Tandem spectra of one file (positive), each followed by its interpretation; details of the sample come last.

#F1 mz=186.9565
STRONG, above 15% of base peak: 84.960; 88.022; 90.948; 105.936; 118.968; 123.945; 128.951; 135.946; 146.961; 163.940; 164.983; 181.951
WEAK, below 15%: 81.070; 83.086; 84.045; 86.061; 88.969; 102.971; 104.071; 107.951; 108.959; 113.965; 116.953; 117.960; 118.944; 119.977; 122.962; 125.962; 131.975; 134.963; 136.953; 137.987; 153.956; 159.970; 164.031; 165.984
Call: Reads as inorganic or metal-containing ion. Confidence 0.80. Retention time: 0.6 min.

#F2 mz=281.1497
STRONG, above 15% of base peak: 235.144 [C13H19N2O2+ (loss of CH2O2)]; 281.149 [C14H21N2O4+ (precursor)]
WEAK, below 15%: 83.086 [C6H11+]; 84.960; 95.086 [C7H11+]; 96.928; 97.102 [C7H13+]; 121.102 [C9H13+]; 134.061 [C8H8NO+]; 145.095; 216.953; 232.932; 234.963; 236.150
Call: Ion formula probably C14H21N2O4+. A better scan would help confirm this. Confidence 0.72. Retention time: 0.7 min.

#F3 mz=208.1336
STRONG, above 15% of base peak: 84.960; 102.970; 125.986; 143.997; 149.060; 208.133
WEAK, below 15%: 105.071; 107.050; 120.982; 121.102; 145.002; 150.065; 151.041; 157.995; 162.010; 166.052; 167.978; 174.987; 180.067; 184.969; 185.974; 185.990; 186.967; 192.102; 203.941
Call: Ion formula probably C12H18NO2+. Some main peaks are unassigned, so the spectrum may be mixed. Retention time: 0.7 min.

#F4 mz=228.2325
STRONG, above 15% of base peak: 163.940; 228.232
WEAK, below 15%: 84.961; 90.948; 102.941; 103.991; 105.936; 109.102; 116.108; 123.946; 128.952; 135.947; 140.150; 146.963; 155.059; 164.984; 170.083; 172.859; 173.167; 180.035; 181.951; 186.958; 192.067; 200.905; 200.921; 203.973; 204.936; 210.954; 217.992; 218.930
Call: Reads as inorganic or metal-containing ion. Confidence 0.80. Retention time: 0.7 min.

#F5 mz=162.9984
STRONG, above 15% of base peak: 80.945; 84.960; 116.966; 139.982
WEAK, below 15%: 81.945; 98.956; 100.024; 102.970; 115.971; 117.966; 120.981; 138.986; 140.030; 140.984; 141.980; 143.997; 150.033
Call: Reads as inorganic or metal-containing ion. Confidence 0.80. Retention time: 0.7 min.

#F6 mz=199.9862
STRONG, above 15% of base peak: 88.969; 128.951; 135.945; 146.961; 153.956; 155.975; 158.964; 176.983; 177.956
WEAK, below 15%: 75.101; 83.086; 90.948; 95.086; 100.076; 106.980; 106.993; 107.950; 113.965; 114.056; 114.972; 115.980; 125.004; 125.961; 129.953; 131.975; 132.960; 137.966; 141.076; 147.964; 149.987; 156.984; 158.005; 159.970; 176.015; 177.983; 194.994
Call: Reads as inorganic or metal-containing ion. Confidence 0.80. Retention time: 0.7 min.

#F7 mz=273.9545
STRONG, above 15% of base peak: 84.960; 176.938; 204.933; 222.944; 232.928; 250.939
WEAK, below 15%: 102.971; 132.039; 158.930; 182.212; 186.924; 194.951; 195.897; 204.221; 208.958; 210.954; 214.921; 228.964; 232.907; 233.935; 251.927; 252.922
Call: Reads as inorganic or metal-containing ion. Confidence 0.80. Retention time: 0.7 min.

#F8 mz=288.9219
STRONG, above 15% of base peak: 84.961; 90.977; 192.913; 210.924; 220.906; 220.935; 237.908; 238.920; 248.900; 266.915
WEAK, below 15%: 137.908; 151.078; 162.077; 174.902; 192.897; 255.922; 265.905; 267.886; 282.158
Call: Reads as inorganic or metal-containing ion. Confidence 0.80. Retention time: 0.8 min.

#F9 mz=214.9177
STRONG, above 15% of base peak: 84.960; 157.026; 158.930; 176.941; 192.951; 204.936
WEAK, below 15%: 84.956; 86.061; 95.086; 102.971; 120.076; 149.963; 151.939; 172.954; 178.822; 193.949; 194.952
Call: Reads as inorganic or metal-containing ion. Confidence 0.80. Retention time: 0.9 min.

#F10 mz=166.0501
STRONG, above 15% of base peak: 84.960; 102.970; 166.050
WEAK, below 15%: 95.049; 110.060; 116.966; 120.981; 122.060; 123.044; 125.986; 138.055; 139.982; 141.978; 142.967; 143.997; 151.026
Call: Reads as calcium adduct ion (CaC2H12N3O3+). Confidence 0.59. Retention time: 0.9 min.

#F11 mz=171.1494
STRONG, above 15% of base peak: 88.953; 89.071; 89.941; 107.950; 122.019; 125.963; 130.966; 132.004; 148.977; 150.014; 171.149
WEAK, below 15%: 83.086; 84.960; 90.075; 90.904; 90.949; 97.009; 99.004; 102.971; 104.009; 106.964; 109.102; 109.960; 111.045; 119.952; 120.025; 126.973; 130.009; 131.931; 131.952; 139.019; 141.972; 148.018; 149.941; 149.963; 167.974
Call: Ion formula probably C9H19N2O+. A better scan would help confirm this. Some main peaks are unassigned, so the spectrum may be mixed. Retention time: 0.9 min.

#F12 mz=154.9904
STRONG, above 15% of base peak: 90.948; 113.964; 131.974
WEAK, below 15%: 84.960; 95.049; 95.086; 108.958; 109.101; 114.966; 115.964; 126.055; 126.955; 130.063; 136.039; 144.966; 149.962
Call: Reads as inorganic or metal-containing ion. Confidence 0.80. Retention time: 0.9 min.

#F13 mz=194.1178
STRONG, above 15% of base peak: 135.044 [C8H7O2+ (loss of C3H9N)]; 194.118 [C11H16NO2+ (precursor)]
WEAK, below 15%: 93.070; 95.049; 107.049 [C7H7O+ (loss of C4H9NO)]; 109.959; 113.964; 122.060; 131.951; 131.975; 136.047; 137.048; 140.071; 141.970; 142.978; 149.060; 149.962; 150.055 [C8H8NO2+ (loss of C3H8)]; 166.050; 170.973; 172.953; 172.978; 178.050; 181.037
Call: Ion C11H16NO2+, likely [M+H]+ of C11H15NO2; structure open. Confidence 0.73. Retention time: 1.0 min.

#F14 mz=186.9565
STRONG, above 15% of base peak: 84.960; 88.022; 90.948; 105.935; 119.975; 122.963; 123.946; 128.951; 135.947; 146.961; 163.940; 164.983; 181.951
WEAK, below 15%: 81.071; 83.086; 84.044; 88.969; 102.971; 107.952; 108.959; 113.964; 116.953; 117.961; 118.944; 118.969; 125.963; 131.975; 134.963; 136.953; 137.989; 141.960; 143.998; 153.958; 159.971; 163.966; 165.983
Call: Reads as inorganic or metal-containing ion. Confidence 0.80. Retention time: 1.0 min.

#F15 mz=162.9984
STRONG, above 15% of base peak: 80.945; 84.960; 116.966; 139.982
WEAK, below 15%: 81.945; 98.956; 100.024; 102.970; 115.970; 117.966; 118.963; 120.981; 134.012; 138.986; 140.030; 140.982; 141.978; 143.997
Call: Reads as inorganic or metal-containing ion. Confidence 0.80. Retention time: 1.1 min.

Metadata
Species: Zea mays with Bacillus subtilis
MS platform: Q-Exactive
Preparation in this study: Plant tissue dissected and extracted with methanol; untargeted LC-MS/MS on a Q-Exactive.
Treatment: Bacillus subtilis inoculation
Extract: methanol
Material: corn plant tissue
Project: Corn-Bacillus Interaction V
